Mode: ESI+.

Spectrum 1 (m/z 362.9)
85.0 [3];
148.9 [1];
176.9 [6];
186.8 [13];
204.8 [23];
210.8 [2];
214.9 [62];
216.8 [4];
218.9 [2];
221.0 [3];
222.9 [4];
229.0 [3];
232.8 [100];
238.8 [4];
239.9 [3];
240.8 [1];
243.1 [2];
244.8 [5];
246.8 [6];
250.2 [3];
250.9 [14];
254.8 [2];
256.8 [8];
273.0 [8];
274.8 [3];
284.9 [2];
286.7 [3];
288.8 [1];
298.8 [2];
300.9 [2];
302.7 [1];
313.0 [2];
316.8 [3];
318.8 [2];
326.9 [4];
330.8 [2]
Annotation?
Reads as inorganic or metal-containing ion. (p = 0.65). It comes off at 5.1 min.

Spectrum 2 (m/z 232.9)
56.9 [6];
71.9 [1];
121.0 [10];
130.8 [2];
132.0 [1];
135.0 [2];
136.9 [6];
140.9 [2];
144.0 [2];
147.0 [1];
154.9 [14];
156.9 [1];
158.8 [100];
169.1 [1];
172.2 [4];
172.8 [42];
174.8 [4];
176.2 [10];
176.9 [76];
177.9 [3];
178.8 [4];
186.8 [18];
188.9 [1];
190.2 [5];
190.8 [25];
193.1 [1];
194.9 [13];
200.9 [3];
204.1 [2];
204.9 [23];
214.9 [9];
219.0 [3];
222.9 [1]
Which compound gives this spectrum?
Reads as inorganic or metal-containing ion. (p = 0.65). It comes off at 5.1 min.

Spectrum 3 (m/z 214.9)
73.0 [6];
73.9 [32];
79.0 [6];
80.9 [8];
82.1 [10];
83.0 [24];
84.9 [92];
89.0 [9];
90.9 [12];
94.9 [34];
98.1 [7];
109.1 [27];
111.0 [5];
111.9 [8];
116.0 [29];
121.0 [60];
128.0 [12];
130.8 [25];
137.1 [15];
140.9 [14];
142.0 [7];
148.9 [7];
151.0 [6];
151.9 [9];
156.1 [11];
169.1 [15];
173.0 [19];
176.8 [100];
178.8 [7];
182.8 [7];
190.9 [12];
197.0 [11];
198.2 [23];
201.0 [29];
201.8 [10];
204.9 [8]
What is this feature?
Reads as inorganic or metal-containing ion. (p = 0.65). It comes off at 5.0 min.

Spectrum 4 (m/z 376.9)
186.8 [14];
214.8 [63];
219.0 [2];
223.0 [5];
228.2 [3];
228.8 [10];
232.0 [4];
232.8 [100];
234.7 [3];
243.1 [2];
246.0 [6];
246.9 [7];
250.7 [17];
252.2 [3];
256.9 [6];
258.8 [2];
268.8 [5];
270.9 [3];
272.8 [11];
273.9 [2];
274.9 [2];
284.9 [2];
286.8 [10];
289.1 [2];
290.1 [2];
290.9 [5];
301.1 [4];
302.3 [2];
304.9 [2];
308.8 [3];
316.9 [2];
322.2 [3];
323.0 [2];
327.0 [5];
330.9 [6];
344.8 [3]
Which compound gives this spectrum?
Reads as inorganic or metal-containing ion. (p = 0.65). It comes off at 5.1 min.

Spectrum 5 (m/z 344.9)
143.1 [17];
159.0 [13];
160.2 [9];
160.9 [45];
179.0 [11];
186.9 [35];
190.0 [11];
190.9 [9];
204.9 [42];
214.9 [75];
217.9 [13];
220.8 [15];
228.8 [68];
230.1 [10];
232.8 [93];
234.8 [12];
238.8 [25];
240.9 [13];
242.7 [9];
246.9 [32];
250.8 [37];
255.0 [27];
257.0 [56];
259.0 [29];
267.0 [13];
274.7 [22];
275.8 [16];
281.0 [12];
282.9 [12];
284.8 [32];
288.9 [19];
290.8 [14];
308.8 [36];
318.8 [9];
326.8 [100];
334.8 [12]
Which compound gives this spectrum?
Reads as inorganic or metal-containing ion. (p = 0.65). It comes off at 5.1 min.

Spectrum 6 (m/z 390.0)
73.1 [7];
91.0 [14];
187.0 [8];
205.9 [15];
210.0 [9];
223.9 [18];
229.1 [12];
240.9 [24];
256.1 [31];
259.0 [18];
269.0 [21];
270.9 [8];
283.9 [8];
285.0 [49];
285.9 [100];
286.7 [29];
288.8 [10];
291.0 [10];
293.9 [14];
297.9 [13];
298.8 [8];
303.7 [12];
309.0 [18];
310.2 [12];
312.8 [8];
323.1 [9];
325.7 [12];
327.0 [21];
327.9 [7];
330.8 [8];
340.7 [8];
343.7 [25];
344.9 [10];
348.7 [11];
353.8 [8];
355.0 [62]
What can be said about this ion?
Reads as inorganic or metal-containing ion. (p = 0.65). It comes off at 5.0 min.

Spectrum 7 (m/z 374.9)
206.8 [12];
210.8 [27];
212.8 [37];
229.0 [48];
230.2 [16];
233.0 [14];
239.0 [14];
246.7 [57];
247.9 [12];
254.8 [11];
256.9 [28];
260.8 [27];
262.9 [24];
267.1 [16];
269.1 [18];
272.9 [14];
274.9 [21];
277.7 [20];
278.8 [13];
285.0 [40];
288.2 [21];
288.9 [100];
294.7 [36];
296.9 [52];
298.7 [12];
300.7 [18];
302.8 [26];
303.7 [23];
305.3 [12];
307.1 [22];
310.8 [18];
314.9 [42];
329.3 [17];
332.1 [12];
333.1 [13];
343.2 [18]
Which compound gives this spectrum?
Reads as inorganic or metal-containing ion. (p = 0.65). It comes off at 5.1 min.

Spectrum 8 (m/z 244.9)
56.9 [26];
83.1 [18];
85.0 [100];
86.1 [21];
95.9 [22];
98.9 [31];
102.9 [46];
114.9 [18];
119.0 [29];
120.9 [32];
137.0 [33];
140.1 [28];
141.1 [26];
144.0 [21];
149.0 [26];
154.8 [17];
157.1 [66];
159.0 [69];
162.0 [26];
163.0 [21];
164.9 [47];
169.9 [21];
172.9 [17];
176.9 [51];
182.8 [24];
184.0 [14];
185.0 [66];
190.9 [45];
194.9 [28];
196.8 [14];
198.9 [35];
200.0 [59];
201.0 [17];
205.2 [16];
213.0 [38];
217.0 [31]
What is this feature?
Reads as inorganic or metal-containing ion. (p = 0.65). It comes off at 5.1 min.

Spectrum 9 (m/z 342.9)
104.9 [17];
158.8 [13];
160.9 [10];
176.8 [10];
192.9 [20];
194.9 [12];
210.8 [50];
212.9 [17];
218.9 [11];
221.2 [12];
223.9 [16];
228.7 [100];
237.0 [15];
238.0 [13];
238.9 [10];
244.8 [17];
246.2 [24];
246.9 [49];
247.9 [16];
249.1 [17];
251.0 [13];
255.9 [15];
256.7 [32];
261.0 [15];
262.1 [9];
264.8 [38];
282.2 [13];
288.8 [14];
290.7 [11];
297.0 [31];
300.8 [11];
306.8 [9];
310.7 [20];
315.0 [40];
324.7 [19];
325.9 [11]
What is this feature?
Reads as inorganic or metal-containing ion. (p = 0.65). It comes off at 5.0 min.

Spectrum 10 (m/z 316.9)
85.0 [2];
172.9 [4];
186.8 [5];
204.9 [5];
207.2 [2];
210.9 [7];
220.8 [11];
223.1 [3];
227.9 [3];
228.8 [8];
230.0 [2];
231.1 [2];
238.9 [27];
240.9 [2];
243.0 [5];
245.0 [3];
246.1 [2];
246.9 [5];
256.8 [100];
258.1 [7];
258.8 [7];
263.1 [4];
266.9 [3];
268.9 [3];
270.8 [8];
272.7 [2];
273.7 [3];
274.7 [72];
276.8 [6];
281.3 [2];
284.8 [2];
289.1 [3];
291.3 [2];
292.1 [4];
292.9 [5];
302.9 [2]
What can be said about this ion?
Reads as inorganic or metal-containing ion. (p = 0.65). It comes off at 5.1 min.

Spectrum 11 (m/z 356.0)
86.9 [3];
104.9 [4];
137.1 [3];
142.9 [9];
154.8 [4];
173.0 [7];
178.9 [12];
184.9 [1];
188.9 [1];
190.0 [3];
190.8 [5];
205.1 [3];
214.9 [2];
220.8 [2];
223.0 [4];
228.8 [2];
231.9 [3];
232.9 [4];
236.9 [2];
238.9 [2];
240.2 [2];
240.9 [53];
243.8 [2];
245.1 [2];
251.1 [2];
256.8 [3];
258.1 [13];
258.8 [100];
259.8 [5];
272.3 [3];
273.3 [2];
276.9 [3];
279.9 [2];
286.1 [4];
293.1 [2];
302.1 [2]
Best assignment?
Reads as inorganic or metal-containing ion. (p = 0.65). It comes off at 5.1 min.

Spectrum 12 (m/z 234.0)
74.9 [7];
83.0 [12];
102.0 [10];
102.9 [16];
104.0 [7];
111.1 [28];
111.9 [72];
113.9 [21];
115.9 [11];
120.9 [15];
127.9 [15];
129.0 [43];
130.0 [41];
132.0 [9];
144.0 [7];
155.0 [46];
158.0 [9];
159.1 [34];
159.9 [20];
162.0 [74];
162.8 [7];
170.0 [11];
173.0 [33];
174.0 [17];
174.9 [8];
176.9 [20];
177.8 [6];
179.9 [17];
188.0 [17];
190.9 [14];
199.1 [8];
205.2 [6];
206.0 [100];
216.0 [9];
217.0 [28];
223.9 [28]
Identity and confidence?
Reads as inorganic or metal-containing ion. (p = 0.65). It comes off at 5.1 min.

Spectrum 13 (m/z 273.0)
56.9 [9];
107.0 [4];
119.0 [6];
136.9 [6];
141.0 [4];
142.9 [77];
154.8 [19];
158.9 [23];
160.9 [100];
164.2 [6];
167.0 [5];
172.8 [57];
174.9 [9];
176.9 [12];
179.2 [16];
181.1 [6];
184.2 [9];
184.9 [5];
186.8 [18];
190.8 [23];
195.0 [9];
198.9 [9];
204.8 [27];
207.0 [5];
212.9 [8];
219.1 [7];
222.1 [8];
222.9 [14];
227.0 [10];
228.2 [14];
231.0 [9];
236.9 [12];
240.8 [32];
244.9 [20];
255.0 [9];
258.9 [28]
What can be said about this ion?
Reads as inorganic or metal-containing ion. (p = 0.65). It comes off at 5.1 min.

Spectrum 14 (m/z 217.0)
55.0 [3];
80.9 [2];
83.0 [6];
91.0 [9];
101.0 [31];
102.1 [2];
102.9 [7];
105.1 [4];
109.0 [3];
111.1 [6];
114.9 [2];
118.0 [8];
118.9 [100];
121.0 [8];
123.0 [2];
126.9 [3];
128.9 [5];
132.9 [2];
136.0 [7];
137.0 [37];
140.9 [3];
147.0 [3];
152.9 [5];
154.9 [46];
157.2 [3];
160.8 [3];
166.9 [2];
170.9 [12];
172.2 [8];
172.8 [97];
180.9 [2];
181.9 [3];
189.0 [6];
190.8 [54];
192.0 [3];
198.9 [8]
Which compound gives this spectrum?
Reads as inorganic or metal-containing ion. (p = 0.65). It comes off at 5.1 min.

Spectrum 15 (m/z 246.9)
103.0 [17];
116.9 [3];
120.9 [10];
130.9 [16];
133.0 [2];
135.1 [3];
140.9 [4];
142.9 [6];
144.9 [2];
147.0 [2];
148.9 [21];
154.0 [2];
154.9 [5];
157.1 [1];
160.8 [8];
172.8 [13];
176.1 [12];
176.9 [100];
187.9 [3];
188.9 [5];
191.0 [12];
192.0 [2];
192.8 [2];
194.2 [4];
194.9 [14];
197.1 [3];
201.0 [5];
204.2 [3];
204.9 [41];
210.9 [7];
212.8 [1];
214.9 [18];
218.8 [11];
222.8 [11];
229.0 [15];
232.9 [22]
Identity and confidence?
Reads as inorganic or metal-containing ion. (p = 0.65). It comes off at 5.1 min.

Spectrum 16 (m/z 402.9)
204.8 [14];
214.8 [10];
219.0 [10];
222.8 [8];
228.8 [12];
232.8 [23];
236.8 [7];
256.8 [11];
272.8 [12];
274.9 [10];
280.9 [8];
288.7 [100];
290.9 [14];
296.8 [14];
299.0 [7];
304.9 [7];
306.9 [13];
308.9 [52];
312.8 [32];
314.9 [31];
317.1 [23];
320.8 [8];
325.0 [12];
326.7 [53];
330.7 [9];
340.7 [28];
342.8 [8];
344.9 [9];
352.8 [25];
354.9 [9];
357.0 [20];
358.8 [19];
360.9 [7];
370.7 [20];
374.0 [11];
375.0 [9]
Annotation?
Reads as inorganic or metal-containing ion. (p = 0.65). It comes off at 5.1 min.

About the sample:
Source given for the study: grassland soil
Acquired on: Orbitrap Fusion
Preparation in this study: Soil extracted with water; analysed by LC-MS on an Orbitrap Fusion.
Study design: Water extract of grassland soil from a prairie biological station was analysed by LC-MS as a tutorial dataset.
Sample: setting: prairie grassland; material: soil; method: Orbitrap Fusion; extract: water
Dataset: Konza Prairie soil LCMS analysis
Tags: soil, metals, grassland
